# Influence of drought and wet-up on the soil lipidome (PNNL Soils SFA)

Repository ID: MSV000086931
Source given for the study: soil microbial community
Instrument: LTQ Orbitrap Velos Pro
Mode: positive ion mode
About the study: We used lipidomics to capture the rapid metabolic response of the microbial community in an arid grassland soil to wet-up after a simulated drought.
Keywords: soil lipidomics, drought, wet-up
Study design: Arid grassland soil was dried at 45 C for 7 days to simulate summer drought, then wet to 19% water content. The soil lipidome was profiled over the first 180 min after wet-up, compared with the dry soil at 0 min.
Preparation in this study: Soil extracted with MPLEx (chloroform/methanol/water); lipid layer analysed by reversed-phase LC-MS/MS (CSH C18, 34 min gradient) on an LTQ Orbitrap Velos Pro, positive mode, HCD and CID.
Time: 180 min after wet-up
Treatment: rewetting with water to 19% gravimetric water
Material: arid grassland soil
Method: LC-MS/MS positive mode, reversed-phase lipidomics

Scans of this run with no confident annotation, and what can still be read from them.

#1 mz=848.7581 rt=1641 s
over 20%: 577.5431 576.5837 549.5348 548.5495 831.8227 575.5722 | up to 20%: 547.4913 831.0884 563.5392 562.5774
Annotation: Best ion formula, uncertain: C53H100NO6+. What was isolated is the M+2 isotope of that ion.

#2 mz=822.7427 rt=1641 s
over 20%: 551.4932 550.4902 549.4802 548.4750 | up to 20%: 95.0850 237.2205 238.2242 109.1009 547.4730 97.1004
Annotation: Best ion formula, uncertain: C51H98NO6+. What was isolated is the M+2 isotope of that ion.

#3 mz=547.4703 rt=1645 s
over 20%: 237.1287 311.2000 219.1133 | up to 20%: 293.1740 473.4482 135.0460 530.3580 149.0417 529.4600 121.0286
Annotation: Ion formula C35H63O4+; adduct and structure open. A better scan would help confirm this.

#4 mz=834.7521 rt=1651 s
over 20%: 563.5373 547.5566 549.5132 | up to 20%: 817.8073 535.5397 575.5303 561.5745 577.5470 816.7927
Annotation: Best ion formula, uncertain: C52H100NO6+.

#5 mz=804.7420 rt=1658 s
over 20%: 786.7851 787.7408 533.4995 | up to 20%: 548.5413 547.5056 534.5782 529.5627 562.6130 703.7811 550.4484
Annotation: Best ion formula, uncertain: C51H98NO5+.

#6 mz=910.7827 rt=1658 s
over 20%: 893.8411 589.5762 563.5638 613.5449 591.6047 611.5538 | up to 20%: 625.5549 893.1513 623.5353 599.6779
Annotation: Best ion formula, uncertain: C58H104NO6+.
Fragment ions: 591.6047 C40H79O2+; 625.5549 C42H73O3+

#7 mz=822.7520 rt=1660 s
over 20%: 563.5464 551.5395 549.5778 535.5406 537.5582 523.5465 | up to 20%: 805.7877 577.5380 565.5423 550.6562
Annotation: Best ion formula, uncertain: C51H100NO6+.

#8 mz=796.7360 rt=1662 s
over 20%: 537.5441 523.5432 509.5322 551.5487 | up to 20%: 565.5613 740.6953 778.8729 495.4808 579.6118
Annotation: Best ion formula, uncertain: C49H98NO6+.

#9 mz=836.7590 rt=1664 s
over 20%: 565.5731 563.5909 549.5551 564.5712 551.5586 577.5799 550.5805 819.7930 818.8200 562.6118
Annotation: Best ion formula, uncertain: C52H100NO6+. What was isolated is the M+2 isotope of that ion.

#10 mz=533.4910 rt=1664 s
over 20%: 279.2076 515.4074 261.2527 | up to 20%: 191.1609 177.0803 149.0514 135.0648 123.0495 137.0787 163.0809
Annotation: Best ion formula, uncertain: C35H65O3+. A better scan would help confirm this.

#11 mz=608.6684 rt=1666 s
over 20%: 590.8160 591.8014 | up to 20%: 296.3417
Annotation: Best ion formula, uncertain: C41H86NO+.

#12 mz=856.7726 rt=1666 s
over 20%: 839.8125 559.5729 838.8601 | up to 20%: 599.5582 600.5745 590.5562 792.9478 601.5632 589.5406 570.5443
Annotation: Best ion formula, uncertain: C55H102NO5+. A better scan would help confirm this.

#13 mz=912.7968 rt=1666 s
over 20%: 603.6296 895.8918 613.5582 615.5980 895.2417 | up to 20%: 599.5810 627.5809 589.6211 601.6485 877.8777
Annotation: Best ion formula, uncertain: C58H106NO6+. A better scan would help confirm this.

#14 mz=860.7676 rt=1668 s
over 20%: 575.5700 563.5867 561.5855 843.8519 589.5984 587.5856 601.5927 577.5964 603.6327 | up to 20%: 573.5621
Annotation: Best ion formula, uncertain: C54H102NO6+. A better scan would help confirm this.

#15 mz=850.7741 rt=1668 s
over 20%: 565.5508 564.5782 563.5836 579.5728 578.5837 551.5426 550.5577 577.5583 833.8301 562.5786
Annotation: Best ion formula, uncertain: C53H102NO6+. What was isolated is the M+2 isotope of that ion.

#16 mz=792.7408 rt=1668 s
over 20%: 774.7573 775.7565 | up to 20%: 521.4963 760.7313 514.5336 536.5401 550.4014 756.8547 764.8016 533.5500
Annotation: Best ion formula, uncertain: C50H98NO5+. A better scan would help confirm this.

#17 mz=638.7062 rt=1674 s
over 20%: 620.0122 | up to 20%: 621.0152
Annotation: Likely inorganic or metal-containing ion. A better scan would help confirm this.

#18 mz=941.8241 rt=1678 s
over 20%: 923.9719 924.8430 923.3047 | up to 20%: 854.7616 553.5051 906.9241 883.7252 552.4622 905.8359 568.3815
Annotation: Best ion formula, uncertain: C59H109N2O6+. Another ion of the same compound would help confirm this.

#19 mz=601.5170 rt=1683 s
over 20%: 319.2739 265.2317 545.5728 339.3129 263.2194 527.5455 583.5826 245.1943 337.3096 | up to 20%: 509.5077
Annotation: Best ion formula, uncertain: C39H69O4+. Some main peaks are unassigned, so the spectrum may be mixed.

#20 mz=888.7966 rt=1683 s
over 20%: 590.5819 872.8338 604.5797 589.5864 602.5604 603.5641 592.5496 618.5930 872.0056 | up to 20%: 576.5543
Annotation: Best ion formula, uncertain: C56H106NO6+. A better scan would help confirm this.

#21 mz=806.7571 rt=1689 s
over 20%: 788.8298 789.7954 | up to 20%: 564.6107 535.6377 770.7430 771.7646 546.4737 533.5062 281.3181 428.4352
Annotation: Best ion formula, uncertain: C51H100NO5+.

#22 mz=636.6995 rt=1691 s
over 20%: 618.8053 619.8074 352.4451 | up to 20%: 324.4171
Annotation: Likely inorganic or metal-containing ion. A better scan would help confirm this.

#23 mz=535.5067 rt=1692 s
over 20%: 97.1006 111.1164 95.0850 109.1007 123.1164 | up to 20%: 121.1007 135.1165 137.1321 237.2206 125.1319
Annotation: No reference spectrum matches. Ranked ion formulas (unconfirmed): C35H67O3+ 0.88. Under C35H67O3+: peaks explained: 237.2206 C16H29O+, 137.1321 C10H17+, 135.1165 C10H15+, 125.1319 C9H17+, 123.1164 C9H15+, 121.1007 C9H13+, 111.1164 C8H15+, 109.1007 C8H13+, 97.1006 C7H13+, 95.0850 C7H11+.

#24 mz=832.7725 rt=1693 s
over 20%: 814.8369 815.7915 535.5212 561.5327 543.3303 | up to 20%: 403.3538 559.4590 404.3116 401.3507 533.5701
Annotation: Best ion formula, uncertain: C53H102NO5+. A better scan would help confirm this.

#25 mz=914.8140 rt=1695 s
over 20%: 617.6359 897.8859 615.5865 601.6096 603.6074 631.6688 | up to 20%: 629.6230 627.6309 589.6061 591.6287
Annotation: Best ion formula, uncertain: C58H108NO6+.

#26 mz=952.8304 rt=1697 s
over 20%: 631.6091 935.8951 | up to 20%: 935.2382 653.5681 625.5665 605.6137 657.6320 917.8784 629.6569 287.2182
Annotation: Best ion formula, uncertain: C61H110NO6+.

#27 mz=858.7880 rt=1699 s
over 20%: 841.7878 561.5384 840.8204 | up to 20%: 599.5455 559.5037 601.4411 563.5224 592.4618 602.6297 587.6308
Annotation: Best ion formula, uncertain: C55H104NO5+.
Fragment ions: 841.7878 C55H103NO4+•

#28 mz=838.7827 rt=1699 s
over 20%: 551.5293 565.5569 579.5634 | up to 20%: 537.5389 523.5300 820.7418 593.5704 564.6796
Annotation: Best ion formula, uncertain: C52H104NO6+. A better scan would help confirm this.

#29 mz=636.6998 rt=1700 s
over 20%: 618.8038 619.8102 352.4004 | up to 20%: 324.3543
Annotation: Likely inorganic or metal-containing ion. A better scan would help confirm this.

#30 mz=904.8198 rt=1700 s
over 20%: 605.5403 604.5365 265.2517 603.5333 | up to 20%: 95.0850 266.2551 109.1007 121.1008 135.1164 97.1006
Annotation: Ion formula C57H108NO6+; adduct and structure open. What was isolated is the M+2 isotope of that ion.
